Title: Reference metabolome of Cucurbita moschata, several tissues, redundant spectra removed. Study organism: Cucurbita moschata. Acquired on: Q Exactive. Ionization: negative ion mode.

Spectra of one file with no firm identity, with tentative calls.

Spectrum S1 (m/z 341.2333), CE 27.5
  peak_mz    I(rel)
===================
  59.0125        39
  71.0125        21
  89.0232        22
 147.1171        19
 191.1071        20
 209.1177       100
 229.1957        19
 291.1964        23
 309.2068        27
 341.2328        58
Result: Likely formula C19H34O5 ([M-H]-, ion C19H33O5-).

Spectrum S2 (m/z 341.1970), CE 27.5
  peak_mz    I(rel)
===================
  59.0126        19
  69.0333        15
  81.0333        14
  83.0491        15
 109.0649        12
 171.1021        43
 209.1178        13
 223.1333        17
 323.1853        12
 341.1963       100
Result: Likely formula C18H30O6 ([M-H]-, ion C18H29O6-).

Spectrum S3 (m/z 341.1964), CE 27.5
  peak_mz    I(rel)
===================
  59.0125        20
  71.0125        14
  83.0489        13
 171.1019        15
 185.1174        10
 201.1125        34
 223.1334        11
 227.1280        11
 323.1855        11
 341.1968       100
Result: Ion formula probably C18H29O6-.

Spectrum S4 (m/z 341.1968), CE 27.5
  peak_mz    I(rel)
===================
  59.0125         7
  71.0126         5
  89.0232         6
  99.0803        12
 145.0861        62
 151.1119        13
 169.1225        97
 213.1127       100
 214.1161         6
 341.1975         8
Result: Ion formula probably C18H29O6-. The call may need more than this one scan.

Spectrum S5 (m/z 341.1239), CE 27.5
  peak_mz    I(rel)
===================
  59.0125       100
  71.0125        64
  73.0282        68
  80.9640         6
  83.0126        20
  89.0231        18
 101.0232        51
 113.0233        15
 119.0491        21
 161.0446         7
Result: Ion formula probably C16H21O8-. The call may need more than this one scan.

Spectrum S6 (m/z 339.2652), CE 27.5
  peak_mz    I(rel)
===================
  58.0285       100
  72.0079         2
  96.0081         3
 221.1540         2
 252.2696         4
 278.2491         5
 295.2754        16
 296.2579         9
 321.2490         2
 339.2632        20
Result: Likely formula C19H36N2O3 ([M-H]-, ion C19H35N2O3-).

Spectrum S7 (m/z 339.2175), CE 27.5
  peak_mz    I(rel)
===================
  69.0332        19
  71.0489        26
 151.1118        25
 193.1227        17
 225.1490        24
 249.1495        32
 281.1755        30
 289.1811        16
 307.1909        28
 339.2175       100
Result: The ion is C19H31O5-.

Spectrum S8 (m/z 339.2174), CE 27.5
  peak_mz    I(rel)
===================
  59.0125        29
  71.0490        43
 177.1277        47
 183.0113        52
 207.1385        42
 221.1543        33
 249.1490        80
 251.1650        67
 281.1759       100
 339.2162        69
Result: No confident match or formula.

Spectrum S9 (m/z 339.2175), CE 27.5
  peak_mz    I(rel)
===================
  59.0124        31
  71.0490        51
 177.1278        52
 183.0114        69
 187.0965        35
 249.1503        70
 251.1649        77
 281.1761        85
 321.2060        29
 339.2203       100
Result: Likely formula C19H32O5 ([M-H]-, ion C19H31O5-).

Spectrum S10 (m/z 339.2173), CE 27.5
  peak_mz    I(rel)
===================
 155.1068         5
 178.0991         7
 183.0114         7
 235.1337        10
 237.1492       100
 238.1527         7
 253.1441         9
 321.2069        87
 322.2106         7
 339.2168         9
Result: Likely formula C19H32O5 ([M-H]-, ion C19H31O5-).

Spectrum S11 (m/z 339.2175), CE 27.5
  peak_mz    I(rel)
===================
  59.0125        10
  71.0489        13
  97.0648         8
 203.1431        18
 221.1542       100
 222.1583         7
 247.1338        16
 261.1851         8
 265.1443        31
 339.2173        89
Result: Likely formula C19H32O5 ([M-H]-, ion C19H31O5-).

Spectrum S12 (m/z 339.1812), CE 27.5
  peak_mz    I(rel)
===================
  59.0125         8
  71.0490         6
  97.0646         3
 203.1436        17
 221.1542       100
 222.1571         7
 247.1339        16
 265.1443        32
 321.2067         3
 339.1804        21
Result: The ion is C18H27O6-.

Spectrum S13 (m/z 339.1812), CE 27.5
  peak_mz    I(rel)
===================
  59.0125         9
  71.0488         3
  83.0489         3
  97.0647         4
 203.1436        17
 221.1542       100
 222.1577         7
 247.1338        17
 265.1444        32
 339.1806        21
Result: The ion is C18H27O6-.

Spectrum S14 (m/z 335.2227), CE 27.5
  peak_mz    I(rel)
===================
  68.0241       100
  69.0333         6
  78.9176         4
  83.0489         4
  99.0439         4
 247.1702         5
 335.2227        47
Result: The ion is C20H31O4-. Much of the strong signal is not assigned to this ion.

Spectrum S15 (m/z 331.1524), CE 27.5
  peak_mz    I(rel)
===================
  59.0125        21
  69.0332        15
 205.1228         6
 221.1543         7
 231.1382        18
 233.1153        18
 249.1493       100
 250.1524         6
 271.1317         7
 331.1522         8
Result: Not annotated.
